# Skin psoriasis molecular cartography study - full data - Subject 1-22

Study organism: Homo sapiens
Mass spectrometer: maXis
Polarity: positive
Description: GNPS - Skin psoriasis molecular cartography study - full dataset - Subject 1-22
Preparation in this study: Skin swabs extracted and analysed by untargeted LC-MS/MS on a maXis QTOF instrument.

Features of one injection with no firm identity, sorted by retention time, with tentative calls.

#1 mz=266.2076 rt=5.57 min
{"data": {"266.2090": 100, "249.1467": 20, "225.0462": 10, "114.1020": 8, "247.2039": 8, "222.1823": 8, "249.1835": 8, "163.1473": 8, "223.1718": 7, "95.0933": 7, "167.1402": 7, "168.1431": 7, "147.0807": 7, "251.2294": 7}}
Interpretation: Ion formula probably C14H29NNaO2+. Another ion of the same compound would help confirm this.

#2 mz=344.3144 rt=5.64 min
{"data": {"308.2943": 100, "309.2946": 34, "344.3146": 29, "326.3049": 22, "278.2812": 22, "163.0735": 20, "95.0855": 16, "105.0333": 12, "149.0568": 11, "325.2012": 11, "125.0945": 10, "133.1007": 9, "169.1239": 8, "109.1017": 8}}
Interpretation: Ion C20H42NO3+, likely [M+H]+ of C20H41NO3; structure open.
Peaks: 95.0855 C7H11+; 109.1017 C8H13+; 133.1007 C10H13+; 308.2943 C20H38NO+ (loss of 2 H2O); 326.3049 C20H40NO2+ (loss of H2O); 344.3146 C20H42NO3+ precursor

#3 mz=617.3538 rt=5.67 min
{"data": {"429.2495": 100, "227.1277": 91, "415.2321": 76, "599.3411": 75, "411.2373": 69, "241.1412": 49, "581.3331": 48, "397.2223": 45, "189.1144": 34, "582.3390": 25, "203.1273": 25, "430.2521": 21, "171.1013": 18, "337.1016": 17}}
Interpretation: Ion formula probably C31H53O12+.
Peaks: 171.1013 C9H15O3+; 203.1273 C10H19O4+; 227.1277 C12H19O4+; 397.2223 C21H33O7+; 411.2373 C22H35O7+; 415.2321 C21H35O8+; 429.2495 C22H37O8+; 581.3331 C31H49O10+ (loss of 2 H2O); 582.3390 C31H50O10+•; 599.3411 C31H51O11+ (loss of H2O)

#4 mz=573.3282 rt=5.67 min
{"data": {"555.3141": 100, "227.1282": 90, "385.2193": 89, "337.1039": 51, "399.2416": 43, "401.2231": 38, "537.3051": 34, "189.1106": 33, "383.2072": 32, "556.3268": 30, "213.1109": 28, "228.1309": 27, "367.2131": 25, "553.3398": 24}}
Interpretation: Mass differences fit 2 H2O to 537.3051.

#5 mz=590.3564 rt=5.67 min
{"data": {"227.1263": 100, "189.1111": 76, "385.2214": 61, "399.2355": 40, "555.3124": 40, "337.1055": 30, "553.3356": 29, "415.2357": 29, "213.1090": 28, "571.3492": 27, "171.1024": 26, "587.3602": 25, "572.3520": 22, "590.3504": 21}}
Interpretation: No confident match or formula.

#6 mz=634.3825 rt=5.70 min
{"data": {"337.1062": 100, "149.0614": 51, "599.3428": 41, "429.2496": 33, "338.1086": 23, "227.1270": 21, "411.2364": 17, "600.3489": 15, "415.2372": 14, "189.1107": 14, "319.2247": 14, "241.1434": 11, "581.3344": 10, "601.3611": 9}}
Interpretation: Ion formula probably C31H56NO12+.
Peaks: 189.1107 C9H17O4+; 227.1270 C12H19O4+; 241.1434 C13H21O4+; 319.2247 C20H31O3+; 337.1062 C20H17O5+; 411.2364 C22H35O7+; 429.2496 C22H37O8+; 581.3344 C31H49O10+ (loss of 2 H2O + NH3); 599.3428 C31H51O11+ (loss of H2O + NH3)

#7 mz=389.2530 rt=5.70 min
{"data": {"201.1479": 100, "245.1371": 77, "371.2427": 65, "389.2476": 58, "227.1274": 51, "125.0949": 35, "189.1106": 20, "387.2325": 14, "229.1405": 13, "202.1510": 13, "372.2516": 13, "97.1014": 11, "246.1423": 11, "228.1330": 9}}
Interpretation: Mass differences fit H2O to 371.2427. Small ions: 97.1014 C7H13+.

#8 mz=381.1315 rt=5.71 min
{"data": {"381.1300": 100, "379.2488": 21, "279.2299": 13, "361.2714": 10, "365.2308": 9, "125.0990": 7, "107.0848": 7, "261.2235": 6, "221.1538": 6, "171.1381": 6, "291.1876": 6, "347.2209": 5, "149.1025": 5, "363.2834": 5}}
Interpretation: Ion formula probably C20H22NaO6+. This scan alone may not settle the call.

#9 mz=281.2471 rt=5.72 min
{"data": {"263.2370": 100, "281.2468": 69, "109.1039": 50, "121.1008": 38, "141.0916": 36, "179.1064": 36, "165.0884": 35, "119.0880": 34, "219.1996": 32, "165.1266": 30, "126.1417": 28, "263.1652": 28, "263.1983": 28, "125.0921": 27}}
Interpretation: Ion formula C18H33O2+; adduct and structure open. Much of the strong signal is not assigned to this ion.

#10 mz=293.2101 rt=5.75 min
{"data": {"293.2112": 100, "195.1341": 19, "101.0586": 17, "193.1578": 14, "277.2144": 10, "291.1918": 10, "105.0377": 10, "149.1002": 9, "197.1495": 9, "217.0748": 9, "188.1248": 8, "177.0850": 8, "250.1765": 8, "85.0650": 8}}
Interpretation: Ion formula probably C18H29O3+. This scan alone may not settle the call.

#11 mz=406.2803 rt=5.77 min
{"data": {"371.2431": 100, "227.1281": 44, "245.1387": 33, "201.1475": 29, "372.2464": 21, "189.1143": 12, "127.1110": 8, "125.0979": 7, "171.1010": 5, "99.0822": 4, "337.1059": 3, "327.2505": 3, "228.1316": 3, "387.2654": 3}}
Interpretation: Ion formula probably C20H40NO7+.
Peaks: 127.1110 C8H15O+; 171.1010 C9H15O3+; 189.1143 C12H15NO+•; 201.1475 C11H21O3+; 245.1387 C12H21O5+; 371.2431 C20H35O6+ (loss of H2O + NH3)

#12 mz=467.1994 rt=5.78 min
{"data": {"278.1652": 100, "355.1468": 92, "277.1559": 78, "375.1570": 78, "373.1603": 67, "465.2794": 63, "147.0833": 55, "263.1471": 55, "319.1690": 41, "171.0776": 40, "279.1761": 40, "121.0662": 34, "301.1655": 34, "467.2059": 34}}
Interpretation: Tentatively Clobetasol propionate, CCC(=O)OC1(C(=O)CCl)C(C)CC2C3CCC4=CC(=O)C=CC4(C)C3(F)C(O)CC21C (C25H32ClFO5, [M+H]+). Likely class: Steroids and steroid derivatives.
Possible structures for C25H32ClFO5 [M+H]+ (probability): Clobetasol propionate, CCC(=O)OC1(C(=O)CCl)C(C)CC2C3CCC4=CC(=O)C=CC4(C)C3(F)C(O)CC21C: 0.57; CCC(=O)OC1(C(=O)CCl)C(C)CC2C3CC(F)C4=CC(=O)C=CC4(C)C3C(O)CC21C: 0.08; CCC(=O)OC1(C(=O)CCl)C(C)CC2C3C(F)CC4=CC(=O)C=CC4(C)C3C(O)CC21C: 0.06; CC(C)C(=O)OC1(C(=O)CCl)CCC2C3CCC4=CC(=O)C=CC4(C)C3(F)C(O)CC21C: 0.04; CC1CC2C3CCC4=CC(=O)C=CC4(C)C3(F)C(O)CC2(C)C1(C(=O)CCl)C(C)C(=O)O: 0.04; none of these: 0.21
Peaks: 121.0662 C5H10FO2+; 277.1559 C14H26ClO3+; 373.1603 C19H27ClFO4+ (loss of C6H6O)

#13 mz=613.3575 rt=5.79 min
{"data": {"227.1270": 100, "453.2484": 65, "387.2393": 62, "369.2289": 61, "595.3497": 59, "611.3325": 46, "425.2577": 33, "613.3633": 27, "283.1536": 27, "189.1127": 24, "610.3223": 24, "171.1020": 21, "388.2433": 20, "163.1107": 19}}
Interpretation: Mass differences fit H2O to 595.3497. Formula candidates: C31H50N4NaO7+, score 0.11; C33H49N4O7+, score 0.08.

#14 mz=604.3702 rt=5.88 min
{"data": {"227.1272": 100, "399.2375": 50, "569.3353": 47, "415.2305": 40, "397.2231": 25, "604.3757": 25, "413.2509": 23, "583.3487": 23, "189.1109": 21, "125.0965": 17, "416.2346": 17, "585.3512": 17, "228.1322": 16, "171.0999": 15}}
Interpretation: Ion formula probably C30H54NO11+.
Peaks: 125.0965 C8H13O+; 189.1109 C9H17O4+; 227.1272 C12H19O4+; 397.2231 C21H33O7+; 399.2375 C21H35O7+; 413.2509 C22H37O7+; 415.2305 C21H35O8+; 569.3353 C30H49O10+ (loss of H2O + NH3); 585.3512 C30H51NO10+•; 604.3757 C30H54NO11+ precursor

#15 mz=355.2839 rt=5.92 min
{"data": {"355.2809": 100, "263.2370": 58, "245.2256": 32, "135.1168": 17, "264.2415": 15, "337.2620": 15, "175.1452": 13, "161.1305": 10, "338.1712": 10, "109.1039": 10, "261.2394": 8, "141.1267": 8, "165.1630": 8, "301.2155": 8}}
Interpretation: Small ions: 135.1168 C10H15+. Formula candidates: C21H39O4+, score 0.47.

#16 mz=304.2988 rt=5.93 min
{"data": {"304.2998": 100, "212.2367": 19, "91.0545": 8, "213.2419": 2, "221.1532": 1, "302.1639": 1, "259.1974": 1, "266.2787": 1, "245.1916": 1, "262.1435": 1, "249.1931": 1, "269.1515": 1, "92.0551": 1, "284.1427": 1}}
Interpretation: Likely Benzododecinium, CCCCCCCCCCCC[N+](C)(C)Cc1ccccc1 or a close isomer (C21H38N, [M]+). This scan alone may not settle the call.
Possible structures for C21H38N [M]+ (probability): Benzododecinium, CCCCCCCCCCCC[N+](C)(C)Cc1ccccc1: 0.88; none of these: 0.12
Peaks: 91.0545 C7H7+; 212.2367 C14H30N+ (loss of C7H8); 304.2998 C21H38N+ precursor

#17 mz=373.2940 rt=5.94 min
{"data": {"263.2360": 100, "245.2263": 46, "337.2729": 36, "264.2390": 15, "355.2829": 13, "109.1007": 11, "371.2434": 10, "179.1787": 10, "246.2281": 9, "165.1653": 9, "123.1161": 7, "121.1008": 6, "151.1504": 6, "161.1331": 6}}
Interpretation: Ion C21H41O5+, likely [M+H]+ of C21H40O5; structure open.
Peaks: 109.1007 C8H13+; 121.1008 C9H13+; 123.1161 C9H15+; 161.1331 C12H17+; 179.1787 C13H23+; 245.2263 C18H29+; 263.2360 C18H31O+; 337.2729 C21H37O3+ (loss of 2 H2O); 355.2829 C21H39O4+ (loss of H2O)

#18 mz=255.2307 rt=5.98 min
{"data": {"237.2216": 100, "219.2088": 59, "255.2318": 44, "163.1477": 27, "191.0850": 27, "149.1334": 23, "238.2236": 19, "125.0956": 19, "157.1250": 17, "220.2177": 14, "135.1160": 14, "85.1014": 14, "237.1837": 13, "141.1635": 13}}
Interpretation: Ion formula C16H31O2+; adduct and structure open.

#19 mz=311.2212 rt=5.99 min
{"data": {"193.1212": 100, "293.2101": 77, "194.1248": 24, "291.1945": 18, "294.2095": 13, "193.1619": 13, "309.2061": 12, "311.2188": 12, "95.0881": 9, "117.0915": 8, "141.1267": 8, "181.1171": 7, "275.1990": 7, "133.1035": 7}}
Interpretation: Ion C18H31O4+, likely [M+H]+ of C18H30O4; structure open.
Peaks: 117.0915 C6H13O2+; 141.1267 C9H17O+; 193.1212 C12H17O2+; 275.1990 C18H27O2+ (loss of 2 H2O); 293.2101 C18H29O3+ (loss of H2O); 311.2188 C18H31O4+ precursor

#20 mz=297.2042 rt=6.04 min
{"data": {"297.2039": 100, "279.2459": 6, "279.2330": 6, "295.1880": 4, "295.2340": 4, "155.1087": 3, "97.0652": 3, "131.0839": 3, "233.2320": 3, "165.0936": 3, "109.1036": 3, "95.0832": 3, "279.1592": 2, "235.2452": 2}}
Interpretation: Ion formula C15H30NaO4+; adduct and structure open. Another ion of the same compound would help confirm this.

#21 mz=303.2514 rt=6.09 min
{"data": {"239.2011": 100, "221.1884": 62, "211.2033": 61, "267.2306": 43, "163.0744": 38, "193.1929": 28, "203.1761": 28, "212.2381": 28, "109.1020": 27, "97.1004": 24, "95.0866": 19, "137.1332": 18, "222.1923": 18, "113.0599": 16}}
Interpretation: Ion formula probably C17H35O4+.
Peaks: 95.0866 C7H11+; 97.1004 C7H13+; 109.1020 C8H13+; 113.0599 C6H9O2+; 137.1332 C10H17+; 221.1884 C15H25O+ (loss of C2H10O3); 239.2011 C15H27O2+ (loss of C2H8O2); 267.2306 C17H31O2+ (loss of 2 H2O)

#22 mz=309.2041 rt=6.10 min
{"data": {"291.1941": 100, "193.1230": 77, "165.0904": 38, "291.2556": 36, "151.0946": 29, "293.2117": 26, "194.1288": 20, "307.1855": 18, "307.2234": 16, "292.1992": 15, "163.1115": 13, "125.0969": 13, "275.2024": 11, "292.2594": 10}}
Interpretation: Ion formula probably C18H29O4+. This scan alone may not settle the call.
Peaks: 125.0969 C8H13O+; 163.1115 C11H15O+; 165.0904 C10H13O2+; 193.1230 C12H17O2+; 291.1941 C18H27O3+ (loss of H2O)

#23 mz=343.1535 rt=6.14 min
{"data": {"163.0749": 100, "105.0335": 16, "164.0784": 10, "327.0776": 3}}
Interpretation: Tentatively Di(propylene glycol) dibenzoate, CC(COCC(C)OC(=O)c1ccccc1)OC(=O)c1ccccc1 (C20H22O5, [M+H]+).
Possible structures for C20H22O5 [M+H]+ (probability): Di(propylene glycol) dibenzoate, CC(COCC(C)OC(=O)c1ccccc1)OC(=O)c1ccccc1: 0.61; 2-(2-benzoyloxypropoxy)propyl benzoate, CC(COC(=O)c1ccccc1)OCC(C)OC(=O)c1ccccc1: 0.11; 3-(3-benzoyloxypropoxy)propyl benzoate, O=C(OCCCOCCCOC(=O)c1ccccc1)c1ccccc1: 0.10; 2-(1-benzoyloxypropan-2-yloxy)propyl benzoate, CC(COC(=O)c1ccccc1)OC(C)COC(=O)c1ccccc1: 0.09; none of these: 0.09
Peaks: 105.0335 C7H5O+; 163.0749 C10H11O2+

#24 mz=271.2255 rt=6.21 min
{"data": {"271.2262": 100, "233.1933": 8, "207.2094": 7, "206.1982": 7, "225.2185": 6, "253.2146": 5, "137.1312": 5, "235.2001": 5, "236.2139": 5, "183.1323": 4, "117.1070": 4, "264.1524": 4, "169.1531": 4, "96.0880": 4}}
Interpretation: Ion formula probably C16H31O3+.

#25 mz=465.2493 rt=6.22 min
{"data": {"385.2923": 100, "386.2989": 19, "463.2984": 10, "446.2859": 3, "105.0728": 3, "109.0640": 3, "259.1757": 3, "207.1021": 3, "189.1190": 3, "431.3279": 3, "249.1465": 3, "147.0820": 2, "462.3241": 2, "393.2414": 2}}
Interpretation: Tentatively CCCCCCCCCCCCOCCOCCOCCOCCOS(=O)(=O)O or a related isomer (C20H42O8S, [M+Na]+). Another ion of the same compound would help confirm this.
Peaks: 385.2923 C20H42NaO5+ (loss of SO3)

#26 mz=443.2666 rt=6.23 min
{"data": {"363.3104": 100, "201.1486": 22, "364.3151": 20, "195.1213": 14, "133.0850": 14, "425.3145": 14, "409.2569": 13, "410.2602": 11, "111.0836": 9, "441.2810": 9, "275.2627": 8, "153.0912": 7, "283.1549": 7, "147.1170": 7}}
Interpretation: Ion formula probably C20H43O8S+.
Possible structures for C20H42O8S [M+H]+ (probability): CCCCCCCCCCCCOCCOCCOCCOCCOS(=O)(=O)O: 0.48; none of these: 0.52
Peaks: 133.0850 C6H13O3+; 147.1170 C11H15+; 153.0912 C9H13O2+; 201.1486 C11H21O3+; 363.3104 C20H43O5+ (loss of SO3)

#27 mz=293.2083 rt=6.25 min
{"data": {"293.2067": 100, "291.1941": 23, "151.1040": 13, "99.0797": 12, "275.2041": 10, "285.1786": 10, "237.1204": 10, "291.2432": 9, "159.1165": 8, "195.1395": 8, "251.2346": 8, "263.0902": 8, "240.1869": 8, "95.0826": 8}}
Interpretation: Ion formula probably C16H30NaO3+. Another ion of the same compound would help confirm this.

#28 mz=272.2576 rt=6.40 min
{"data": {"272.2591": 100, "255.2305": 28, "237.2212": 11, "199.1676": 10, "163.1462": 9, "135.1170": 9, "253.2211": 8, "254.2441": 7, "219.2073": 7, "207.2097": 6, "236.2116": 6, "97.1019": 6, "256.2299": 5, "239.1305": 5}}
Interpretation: Ion formula C16H34NO2+; adduct and structure open.

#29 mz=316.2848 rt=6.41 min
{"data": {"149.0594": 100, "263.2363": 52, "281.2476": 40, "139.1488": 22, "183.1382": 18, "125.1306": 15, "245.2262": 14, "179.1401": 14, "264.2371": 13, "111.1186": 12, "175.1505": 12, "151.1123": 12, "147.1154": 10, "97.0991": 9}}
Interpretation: Ion C18H38NO3+, likely [M+NH4]+ of C18H34O3; structure open.
